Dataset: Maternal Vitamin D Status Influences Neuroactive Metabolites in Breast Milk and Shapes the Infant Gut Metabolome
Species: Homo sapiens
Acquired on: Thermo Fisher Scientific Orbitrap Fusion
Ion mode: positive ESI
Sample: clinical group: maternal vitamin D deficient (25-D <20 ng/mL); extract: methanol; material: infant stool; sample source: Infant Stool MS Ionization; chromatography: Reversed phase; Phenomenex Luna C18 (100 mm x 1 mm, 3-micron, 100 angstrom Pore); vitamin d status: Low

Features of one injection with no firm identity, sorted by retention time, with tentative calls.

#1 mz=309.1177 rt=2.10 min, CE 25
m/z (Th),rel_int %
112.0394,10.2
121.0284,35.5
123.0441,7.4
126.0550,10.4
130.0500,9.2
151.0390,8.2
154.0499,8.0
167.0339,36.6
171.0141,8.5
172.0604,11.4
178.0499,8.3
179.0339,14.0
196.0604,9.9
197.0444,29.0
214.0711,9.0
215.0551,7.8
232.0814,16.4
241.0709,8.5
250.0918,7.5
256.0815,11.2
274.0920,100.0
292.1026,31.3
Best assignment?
Tentative composition C12H21O9+. Much of the strong signal is not assigned to this ion. The spectrum may be mixed.

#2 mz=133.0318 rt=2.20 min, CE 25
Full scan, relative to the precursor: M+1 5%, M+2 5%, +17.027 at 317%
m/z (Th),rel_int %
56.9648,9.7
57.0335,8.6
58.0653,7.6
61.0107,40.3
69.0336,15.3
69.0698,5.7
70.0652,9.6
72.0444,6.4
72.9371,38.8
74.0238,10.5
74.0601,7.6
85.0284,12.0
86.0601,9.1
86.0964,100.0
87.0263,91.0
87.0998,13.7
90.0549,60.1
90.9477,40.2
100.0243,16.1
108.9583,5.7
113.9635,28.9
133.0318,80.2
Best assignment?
Neutral losses: CH2O2 to 87.0263, CH4S to 85.0284. Fragments with one fitting formula: 85.0284 C4H5O2+, 72.0444 C3H6NO+, 69.0698 C5H9+, 69.0336 C4H5O+, 57.0335 C3H5O+.

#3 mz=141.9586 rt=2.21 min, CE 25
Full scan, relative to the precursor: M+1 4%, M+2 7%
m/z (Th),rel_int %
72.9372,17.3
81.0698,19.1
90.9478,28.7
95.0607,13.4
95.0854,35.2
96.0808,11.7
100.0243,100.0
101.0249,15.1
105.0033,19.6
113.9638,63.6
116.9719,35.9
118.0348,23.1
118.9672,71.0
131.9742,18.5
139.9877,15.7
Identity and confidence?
Reads as inorganic or metal-containing ion. A better scan would help confirm this. Estimated probability 0.78.

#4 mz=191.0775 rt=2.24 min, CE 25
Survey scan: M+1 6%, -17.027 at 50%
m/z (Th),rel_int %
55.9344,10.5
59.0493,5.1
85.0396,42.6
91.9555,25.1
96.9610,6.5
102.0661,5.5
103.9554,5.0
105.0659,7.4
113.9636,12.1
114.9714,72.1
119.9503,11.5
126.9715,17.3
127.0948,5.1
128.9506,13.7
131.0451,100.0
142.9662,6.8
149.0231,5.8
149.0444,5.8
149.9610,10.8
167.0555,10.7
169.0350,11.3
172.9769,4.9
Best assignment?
Tentative composition C5H11N4O4+. This spectrum alone may not be enough to confirm it. Much of the strong signal is not assigned to this ion.

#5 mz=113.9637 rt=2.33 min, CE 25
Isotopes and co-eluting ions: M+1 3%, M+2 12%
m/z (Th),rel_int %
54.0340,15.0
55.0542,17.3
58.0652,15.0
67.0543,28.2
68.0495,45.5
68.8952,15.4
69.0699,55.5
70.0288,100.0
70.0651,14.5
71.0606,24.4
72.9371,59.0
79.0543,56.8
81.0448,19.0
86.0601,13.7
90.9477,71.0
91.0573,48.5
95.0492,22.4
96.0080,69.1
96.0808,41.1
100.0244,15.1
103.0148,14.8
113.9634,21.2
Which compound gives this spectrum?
Unknown.

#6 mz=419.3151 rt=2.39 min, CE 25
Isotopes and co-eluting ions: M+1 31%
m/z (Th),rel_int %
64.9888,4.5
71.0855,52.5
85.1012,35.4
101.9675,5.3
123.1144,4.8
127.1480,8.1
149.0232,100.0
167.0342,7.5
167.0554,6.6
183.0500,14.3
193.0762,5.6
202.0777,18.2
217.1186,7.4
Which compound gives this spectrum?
[M+H]+ of C26H42O4; probably Diisononyl phthalate, CC(C)CCCCCCOC(=O)c1ccccc1C(=O)OCCCCCCC(C)C or a near isomer. Likely class: Benzene and substituted derivatives. Estimated probability 0.81.
Chance of each structure for C26H42O4 [M+H]+: Diisononyl phthalate, CC(C)CCCCCCOC(=O)c1ccccc1C(=O)OCCCCCCC(C)C 0.20 | Bis(3,5,5-trimethylhexyl) phthalate, CC(CCOC(=O)c1ccccc1C(=O)OCCC(C)CC(C)(C)C)CC(C)(C)C 0.09 | bis(2,4-dimethylheptyl) benzene-1,2-dicarboxylate, CCCC(C)CC(C)COC(=O)c1ccccc1C(=O)OCC(C)CC(C)CCC 0.05 | Dinonyl phthalate, CCCCCCCCCOC(=O)c1ccccc1C(=O)OCCCCCCCCC 0.04 | other 0.62

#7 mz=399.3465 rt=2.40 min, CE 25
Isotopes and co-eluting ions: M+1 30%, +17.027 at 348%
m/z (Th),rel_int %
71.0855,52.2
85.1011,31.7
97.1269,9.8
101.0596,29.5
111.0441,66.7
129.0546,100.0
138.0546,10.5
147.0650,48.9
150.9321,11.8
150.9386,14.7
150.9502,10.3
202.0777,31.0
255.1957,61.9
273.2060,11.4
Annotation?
C24H47O4+; most likely C24H46O4 as [M+H]+. No structure assigned. Likely class: Fatty Acyls. Estimated probability 0.99.
Chance of each structure for C24H46O4 [M+H]+: bis(7-methyloctyl) hexanedioate, CC(C)CCCCCCOC(=O)CCCCC(=O)OCCCCCCC(C)C 0.21 | bis(3,5,5-trimethylhexyl) hexanedioate, CC(CCOC(=O)CCCCC(=O)OCCC(C)CC(C)(C)C)CC(C)(C)C 0.05 | other 0.74

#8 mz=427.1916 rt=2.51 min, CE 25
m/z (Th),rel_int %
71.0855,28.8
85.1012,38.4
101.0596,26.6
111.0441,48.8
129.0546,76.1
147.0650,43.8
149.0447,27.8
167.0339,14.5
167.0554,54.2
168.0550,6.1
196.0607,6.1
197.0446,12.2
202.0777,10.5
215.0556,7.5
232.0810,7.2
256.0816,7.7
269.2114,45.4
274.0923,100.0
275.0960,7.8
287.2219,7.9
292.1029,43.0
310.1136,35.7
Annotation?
Fragments with one fitting formula: 168.0550 C10H6N3+, 149.0447 C5H9O5+, 129.0546 C6H9O3+, 111.0441 C6H7O2+, 101.0596 C5H9O2+, 85.1012 C6H13+, 71.0855 C5H11+. The spectrum may be mixed.

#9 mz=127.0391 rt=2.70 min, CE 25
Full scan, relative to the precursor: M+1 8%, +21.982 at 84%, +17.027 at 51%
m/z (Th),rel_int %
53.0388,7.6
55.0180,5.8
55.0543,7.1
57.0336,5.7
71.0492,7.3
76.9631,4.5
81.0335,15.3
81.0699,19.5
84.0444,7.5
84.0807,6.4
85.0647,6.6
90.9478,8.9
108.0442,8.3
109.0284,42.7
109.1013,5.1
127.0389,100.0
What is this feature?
Neutral losses: H2O to 109.0284, CH2O2 to 81.0335, C2H2O3 to 53.0388. Fragments with one fitting formula: 109.0284 C6H5O2+, 81.0335 C5H5O+, 71.0492 C4H7O+, 57.0336 C3H5O+, 55.0543 C4H7+, 55.0180 C3H3O+, 53.0388 C4H5+.

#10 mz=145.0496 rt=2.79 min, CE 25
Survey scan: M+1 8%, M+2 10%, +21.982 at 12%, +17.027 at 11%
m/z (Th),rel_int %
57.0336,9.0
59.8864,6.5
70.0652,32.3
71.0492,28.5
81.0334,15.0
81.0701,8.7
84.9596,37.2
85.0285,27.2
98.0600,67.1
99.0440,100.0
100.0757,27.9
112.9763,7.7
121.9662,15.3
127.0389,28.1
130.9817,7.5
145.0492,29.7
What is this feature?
Neutral losses: H2O to 127.0389, CH2O2 to 99.0440, C2H4O2 to 85.0285, C2H2O3 to 71.0492. Fragments with one fitting formula: 127.0389 C6H7O3+, 99.0440 C5H7O2+, 85.0285 C4H5O2+, 81.0334 C5H5O+, 71.0492 C4H7O+, 57.0336 C3H5O+.

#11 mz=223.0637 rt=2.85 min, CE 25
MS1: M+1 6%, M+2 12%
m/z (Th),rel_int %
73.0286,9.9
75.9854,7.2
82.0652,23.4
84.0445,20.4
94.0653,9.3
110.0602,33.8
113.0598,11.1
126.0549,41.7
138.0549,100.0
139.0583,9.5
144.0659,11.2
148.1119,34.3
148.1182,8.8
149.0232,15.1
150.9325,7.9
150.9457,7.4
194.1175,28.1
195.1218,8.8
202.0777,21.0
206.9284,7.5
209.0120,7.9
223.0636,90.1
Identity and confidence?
Fragments with one fitting formula: 144.0659 C6H10NO3+, 113.0598 C6H9O2+, 110.0602 C6H8NO+, 94.0653 C6H8N+, 84.0445 C4H6NO+, 82.0652 C5H8N+, 73.0286 C3H5O2+. Often a marker: 84.0445 (glutamate or glutamine fragment); isomers are possible.

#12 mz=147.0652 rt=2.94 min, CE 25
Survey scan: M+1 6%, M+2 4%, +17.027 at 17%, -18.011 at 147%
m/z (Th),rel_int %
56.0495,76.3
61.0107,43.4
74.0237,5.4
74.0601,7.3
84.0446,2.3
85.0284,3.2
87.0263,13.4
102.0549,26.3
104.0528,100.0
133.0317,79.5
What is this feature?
C6H11O4+; most likely C6H10O4 as [M+H]+. No structure assigned. Much of the strong signal is not assigned to this ion.

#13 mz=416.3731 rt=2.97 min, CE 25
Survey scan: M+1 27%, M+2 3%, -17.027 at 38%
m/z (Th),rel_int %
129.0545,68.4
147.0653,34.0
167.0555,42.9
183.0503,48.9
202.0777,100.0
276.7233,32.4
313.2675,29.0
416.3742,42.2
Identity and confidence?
Tentative composition C24H50NO4+. A better scan would help confirm this.

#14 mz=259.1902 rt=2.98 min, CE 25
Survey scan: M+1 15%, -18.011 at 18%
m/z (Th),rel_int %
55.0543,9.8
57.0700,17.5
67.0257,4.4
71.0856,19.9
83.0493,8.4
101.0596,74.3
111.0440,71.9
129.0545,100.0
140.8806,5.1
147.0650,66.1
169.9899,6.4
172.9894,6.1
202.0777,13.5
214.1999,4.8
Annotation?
Main product ions: 129.0545 C6H9O3+, 101.0596 C5H9O2+. [M+H]+ of C14H26O4; probably Mono(2-ethylhexyl) adipate, CCCCC(CC)COC(=O)CCCCC(=O)O or a near isomer. Likely class: Fatty Acyls. Estimated probability 0.83.
Chance of each structure for C14H26O4 [M+H]+: Mono(2-ethylhexyl) adipate, CCCCC(CC)COC(=O)CCCCC(=O)O 0.20 | Diisobutyl adipate, CC(C)COC(=O)CCCCC(=O)OCC(C)C 0.04 | other 0.76

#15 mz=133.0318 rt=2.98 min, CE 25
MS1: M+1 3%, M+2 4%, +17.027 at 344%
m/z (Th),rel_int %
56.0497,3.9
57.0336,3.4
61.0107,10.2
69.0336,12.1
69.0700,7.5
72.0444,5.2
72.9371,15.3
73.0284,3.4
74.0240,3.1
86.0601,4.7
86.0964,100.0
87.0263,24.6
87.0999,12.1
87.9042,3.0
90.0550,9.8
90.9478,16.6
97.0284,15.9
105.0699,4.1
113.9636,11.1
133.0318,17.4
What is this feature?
Neutral losses: CH2O2 to 87.0263. Fragments with one fitting formula: 72.0444 C3H6NO+, 69.0700 C5H9+, 69.0336 C4H5O+.

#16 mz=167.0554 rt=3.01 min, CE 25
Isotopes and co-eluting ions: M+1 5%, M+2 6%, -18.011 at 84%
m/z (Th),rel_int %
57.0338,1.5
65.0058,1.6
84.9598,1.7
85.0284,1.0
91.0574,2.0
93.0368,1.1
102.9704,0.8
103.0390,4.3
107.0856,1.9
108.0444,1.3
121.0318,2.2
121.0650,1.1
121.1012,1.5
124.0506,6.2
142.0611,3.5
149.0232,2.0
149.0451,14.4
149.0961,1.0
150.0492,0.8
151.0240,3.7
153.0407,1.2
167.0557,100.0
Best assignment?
Reads as siloxane background ion. A better scan would help confirm this. Estimated probability 0.93.

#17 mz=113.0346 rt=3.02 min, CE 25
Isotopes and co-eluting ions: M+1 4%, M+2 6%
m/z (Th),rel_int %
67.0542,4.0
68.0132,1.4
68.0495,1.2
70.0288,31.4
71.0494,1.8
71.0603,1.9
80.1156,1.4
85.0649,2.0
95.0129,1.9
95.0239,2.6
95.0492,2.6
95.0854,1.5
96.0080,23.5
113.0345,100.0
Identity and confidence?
Main product ions: 96.0080 C4H2NO2+, 95.0239 C4H3N2O+, 70.0288 C3H4NO+, 68.0132 C3H2NO+. [M+H]+ of C4H4N2O2; probably Uracil, O=c1cc[nH]c(=O)[nH]1 or a near isomer. Likely class: Diazines. Estimated probability 0.80.
Chance of each structure for C4H4N2O2 [M+H]+: Uracil, O=c1cc[nH]c(=O)[nH]1 0.40 | other 0.60

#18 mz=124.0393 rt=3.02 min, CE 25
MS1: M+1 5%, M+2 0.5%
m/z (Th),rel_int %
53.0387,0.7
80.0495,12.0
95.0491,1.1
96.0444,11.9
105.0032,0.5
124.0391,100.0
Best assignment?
C6H6NO2+; most likely C6H5NO2 as [M+H]+. No structure assigned. Estimated probability 0.83.
Chance of each structure for C6H5NO2 [M+H]+: nicotinic acid, O=C(O)c1cccnc1 0.48 | Isonicotinic acid, O=C(O)c1ccncc1 0.26 | other 0.26

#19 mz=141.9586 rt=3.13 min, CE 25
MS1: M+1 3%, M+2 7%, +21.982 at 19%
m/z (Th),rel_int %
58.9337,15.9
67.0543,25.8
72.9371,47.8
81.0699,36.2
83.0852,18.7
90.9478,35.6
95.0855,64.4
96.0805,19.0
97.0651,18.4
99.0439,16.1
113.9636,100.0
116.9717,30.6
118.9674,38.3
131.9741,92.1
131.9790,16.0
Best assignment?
Reads as inorganic or metal-containing ion. Estimated probability 0.80.

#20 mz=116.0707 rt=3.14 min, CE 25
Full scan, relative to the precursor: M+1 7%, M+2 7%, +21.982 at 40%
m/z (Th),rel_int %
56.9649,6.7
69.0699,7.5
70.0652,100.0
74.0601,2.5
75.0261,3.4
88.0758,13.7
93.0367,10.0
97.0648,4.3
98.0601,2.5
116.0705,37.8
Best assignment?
Fragments: 88.0758 C4H10NO+, 70.0652 C4H8N+. [M+H]+ of C5H9NO2; probably Proline, O=C(O)C1CCCN1 or a near isomer. Estimated probability 0.70.
Chance of each structure for C5H9NO2 [M+H]+: Proline, O=C(O)C1CCCN1 0.47 | other 0.53

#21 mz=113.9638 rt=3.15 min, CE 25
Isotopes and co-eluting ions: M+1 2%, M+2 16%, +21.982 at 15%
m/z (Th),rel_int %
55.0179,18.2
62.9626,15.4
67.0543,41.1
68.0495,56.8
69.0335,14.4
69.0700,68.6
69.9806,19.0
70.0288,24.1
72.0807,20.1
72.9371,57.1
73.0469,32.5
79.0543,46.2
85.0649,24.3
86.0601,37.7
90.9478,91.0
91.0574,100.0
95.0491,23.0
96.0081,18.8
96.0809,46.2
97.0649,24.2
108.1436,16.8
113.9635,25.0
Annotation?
Unknown.

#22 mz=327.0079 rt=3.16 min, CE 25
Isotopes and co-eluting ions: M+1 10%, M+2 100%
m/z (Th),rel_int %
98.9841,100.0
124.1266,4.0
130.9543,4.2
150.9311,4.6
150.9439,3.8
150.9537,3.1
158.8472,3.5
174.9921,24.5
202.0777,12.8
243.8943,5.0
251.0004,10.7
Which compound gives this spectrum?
Tentative composition C9H19Cl3O4P+. Estimated probability 0.80.
Chance of each structure for C9H18Cl3O4P [M+H]+: Tris(2-chloropropyl) phosphate, CC(Cl)COP(=O)(OCC(C)Cl)OCC(C)Cl 0.21 | Tris(1-chloro-2-propyl)phosphate, CC(CCl)OP(=O)(OC(C)CCl)OC(C)CCl 0.17 | bis(1-chloropropan-2-yl) 2-chloropropyl phosphate, CC(Cl)COP(=O)(OC(C)CCl)OC(C)CCl 0.06 | 1-chloropropan-2-yl bis(2-chloropropyl) phosphate, CC(Cl)COP(=O)(OCC(C)Cl)OC(C)CCl 0.04 | Tris(3-chloropropyl) phosphate, O=P(OCCCCl)(OCCCCl)OCCCCl 0.04 | other 0.48
